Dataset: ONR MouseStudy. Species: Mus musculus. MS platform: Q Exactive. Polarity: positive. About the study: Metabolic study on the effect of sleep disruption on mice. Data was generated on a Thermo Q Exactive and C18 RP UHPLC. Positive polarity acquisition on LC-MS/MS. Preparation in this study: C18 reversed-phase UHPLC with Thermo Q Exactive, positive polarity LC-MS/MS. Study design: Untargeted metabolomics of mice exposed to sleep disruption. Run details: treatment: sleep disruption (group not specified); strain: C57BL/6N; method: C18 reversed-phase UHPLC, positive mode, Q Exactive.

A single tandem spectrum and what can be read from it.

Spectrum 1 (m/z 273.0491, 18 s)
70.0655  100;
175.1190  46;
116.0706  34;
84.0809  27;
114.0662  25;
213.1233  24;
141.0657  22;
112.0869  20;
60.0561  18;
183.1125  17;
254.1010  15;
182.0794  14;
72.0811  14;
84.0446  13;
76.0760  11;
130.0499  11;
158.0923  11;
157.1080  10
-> Small ions: 130.0499 C5H8NO3+, 116.0706 C5H10NO2+, 84.0446 C4H6NO+, 76.0760 C3H10NO+, 72.0811 C4H10N+, 70.0655 C4H8N+. Often a marker: 70.0655 (proline immonium); isomers are possible.
